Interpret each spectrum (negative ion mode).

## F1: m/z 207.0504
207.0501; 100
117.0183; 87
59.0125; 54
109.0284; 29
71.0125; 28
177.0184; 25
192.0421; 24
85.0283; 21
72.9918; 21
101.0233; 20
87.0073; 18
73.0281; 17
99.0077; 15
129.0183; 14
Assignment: Ion formula probably C7H11O7-. This spectrum alone may not be enough to confirm it. Collision energy 27.5.

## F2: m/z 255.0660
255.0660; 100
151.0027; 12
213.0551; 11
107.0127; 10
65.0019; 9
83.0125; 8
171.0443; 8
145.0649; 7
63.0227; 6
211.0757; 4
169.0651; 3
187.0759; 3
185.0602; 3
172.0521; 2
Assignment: Neutral losses: C2H2O to 213.0551, CO2 to 211.0757, C3H2O3 to 169.0651. Ion formula probably C15H11O4-. This spectrum alone may not be enough to confirm it. Collision energy 27.5.

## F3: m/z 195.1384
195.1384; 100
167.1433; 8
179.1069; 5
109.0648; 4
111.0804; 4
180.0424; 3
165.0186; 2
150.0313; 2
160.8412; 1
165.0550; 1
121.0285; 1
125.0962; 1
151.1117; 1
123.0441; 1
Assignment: Neutral losses: CO to 167.1433. Collision energy 27.5.

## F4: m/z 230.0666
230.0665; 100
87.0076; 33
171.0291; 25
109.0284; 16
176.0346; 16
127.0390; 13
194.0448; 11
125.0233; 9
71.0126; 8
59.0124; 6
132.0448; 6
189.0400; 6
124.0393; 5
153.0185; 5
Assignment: Neutral losses: 2 H2O to 194.0448, 3 H2O to 176.0346. Collision energy 27.5.

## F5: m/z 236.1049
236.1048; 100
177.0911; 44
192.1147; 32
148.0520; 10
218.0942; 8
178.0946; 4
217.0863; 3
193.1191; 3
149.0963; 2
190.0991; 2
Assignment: Neutral losses: H2O to 218.0942, CO2 to 192.1147. Collision energy 27.5.

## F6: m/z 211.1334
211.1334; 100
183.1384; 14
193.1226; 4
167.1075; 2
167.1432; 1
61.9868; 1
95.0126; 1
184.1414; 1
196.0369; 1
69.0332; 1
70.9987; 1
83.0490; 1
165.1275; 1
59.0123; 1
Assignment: Neutral losses: H2O to 193.1226, CO to 183.1384, CO2 to 167.1432. Collision energy 27.5.

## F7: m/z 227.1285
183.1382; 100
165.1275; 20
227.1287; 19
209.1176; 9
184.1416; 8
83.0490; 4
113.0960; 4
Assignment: Neutral losses: CO2 to 183.1382. Ion formula probably C12H19O4-. This spectrum alone may not be enough to confirm it. Collision energy 27.5.

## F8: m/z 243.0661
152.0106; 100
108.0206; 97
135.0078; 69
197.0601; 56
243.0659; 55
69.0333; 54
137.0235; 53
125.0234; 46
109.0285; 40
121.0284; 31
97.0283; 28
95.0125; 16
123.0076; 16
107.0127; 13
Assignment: Neutral losses: CH2O2 to 197.0601. Small ions: 108.0206 C4H2N3O-. Collision energy 27.5.

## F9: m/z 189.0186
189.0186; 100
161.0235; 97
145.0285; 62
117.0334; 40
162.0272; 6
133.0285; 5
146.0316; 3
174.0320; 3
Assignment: Neutral losses: CO to 161.0235, CO2 to 145.0285. Ranked ion formulas (unconfirmed): C4H6N4O3P- 0.11. Collision energy 27.5.

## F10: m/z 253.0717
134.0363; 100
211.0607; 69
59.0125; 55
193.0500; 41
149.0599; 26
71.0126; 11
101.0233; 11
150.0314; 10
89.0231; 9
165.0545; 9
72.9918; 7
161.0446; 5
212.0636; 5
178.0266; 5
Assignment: Neutral losses: C2H2O to 211.0607, C2H4O2 to 193.0500. Small ions: 150.0314 C6H4N3O2-. Collision energy 27.5.

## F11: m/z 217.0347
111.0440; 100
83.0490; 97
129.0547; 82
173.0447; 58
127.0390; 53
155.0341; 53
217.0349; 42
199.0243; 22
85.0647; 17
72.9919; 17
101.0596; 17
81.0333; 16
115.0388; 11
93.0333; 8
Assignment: Neutral losses: H2O to 199.0243, CO2 to 173.0447. Collision energy 27.5.

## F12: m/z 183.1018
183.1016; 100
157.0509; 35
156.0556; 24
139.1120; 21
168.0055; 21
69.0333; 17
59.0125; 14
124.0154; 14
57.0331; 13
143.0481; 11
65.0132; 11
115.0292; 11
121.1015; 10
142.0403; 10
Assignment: Neutral losses: CO2 to 139.1120. Collision energy 27.5.

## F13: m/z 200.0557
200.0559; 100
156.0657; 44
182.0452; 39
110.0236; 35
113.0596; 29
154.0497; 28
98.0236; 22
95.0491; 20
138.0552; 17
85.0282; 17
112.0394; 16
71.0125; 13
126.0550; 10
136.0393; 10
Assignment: Neutral losses: H2O to 182.0452, CO2 to 156.0657, CH2O2 to 154.0497, C5H7NO3 to 71.0125. Collision energy 27.5.

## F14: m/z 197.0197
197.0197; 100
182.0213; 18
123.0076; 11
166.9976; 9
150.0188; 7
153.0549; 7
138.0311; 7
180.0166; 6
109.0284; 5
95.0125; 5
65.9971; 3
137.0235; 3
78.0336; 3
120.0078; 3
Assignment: Not annotated. Collision energy 27.5.

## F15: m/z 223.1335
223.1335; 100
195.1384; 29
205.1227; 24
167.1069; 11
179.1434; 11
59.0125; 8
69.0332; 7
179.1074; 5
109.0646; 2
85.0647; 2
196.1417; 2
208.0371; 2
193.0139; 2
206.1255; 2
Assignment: Neutral losses: H2O to 205.1227, CO to 195.1384, CO2 to 179.1434. Collision energy 27.5.

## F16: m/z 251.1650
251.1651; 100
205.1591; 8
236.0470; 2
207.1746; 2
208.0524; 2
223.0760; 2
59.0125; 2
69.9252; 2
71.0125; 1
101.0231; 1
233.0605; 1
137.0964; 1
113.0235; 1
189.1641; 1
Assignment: Neutral losses: CO2 to 207.1746, CH2O2 to 205.1591. Fragment formulas: 205.1591 C14H21O-, 137.0964 C9H13O-. Ion formula C15H23O3-; adduct and structure open. Collision energy 27.5.

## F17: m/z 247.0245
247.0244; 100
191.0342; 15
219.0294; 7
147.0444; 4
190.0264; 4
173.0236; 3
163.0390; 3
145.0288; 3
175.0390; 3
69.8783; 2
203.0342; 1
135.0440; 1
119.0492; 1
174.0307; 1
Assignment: Neutral losses: CO to 219.0294, C2H2O3 to 173.0236. Collision energy 27.5.

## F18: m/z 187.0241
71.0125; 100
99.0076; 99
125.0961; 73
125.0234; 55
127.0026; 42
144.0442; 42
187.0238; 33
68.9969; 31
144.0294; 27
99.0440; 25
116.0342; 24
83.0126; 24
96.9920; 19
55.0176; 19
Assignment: Neutral losses: C2H4O2 to 127.0026. Collision energy 27.5.

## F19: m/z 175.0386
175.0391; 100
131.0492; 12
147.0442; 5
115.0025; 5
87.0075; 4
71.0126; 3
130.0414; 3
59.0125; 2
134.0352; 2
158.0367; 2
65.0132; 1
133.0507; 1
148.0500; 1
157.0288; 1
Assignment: Neutral losses: H2O to 157.0288, CO to 147.0442, CO2 to 131.0492. Small ions: 130.0414 C7H4N3-. Collision energy 27.5.

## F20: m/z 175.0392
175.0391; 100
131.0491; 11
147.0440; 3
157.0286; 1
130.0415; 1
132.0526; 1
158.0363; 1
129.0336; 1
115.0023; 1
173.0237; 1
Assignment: Neutral losses: H2O to 157.0286, CO to 147.0440, CO2 to 131.0491. Small ions: 130.0415 C7H4N3-. Collision energy 27.5.

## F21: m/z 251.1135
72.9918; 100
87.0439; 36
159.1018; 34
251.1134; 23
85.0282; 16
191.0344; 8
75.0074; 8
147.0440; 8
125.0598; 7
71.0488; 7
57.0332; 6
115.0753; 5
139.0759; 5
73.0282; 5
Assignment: Ion formula probably C10H19O7-. Collision energy 27.5.

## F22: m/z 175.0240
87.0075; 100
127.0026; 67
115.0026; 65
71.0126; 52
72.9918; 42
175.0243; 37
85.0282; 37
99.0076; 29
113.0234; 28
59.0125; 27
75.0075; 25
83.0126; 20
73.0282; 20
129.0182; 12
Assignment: Neutral losses: CH2O2 to 129.0182, C2H4O2 to 115.0026. Ion formula probably C6H7O6-. Collision energy 27.5.

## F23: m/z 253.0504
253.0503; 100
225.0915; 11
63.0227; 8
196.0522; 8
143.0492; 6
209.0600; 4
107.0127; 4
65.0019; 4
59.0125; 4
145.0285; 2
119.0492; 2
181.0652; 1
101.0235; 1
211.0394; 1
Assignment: Neutral losses: C2H2O to 211.0394, CO2 to 209.0600. Collision energy 27.5.

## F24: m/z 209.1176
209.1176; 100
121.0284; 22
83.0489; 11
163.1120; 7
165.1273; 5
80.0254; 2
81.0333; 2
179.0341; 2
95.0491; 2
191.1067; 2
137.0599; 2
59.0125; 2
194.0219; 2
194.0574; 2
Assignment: Neutral losses: CO2 to 165.1273, CH2O2 to 163.1120. Collision energy 27.5.

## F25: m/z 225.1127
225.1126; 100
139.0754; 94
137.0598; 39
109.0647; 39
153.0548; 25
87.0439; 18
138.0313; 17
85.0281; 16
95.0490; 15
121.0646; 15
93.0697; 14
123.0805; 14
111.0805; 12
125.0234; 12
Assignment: Neutral losses: C5H8O4 to 93.0697. Ion C12H17O4-, likely [M-H]- of C12H18O4; structure open. Collision energy 27.5.

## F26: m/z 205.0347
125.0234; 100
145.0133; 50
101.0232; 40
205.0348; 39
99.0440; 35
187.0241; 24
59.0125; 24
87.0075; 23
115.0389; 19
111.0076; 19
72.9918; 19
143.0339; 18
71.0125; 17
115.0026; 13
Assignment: Neutral losses: H2O to 187.0241, C2H4O2 to 145.0133, C5H8O4 to 72.9918. Ion formula probably C7H9O7-. This spectrum alone may not be enough to confirm it. Collision energy 27.5.

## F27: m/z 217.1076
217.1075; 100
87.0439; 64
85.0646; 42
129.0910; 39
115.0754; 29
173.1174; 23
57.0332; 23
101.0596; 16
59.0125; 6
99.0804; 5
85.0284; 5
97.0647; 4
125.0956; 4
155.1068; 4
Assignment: Neutral losses: CO2 to 173.1174, C5H8O4 to 85.0646. Collision energy 27.5.

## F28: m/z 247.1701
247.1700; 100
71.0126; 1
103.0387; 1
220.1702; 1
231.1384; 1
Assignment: Ion formula probably C16H23O2-. Collision energy 27.5.

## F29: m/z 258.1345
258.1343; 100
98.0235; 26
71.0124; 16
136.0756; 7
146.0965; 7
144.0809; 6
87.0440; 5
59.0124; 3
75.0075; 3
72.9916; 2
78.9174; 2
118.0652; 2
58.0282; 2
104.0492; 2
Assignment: Ion C12H20NO5-, likely [M-H]- of C12H21NO5; structure open. Collision energy 27.5.

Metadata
Organism listed for the study: Carya illinoinensis
Mass spectrometer: Q Exactive
Project: Reference metabolome of Carya illinoinensis, several tissues, redundant spectra removed
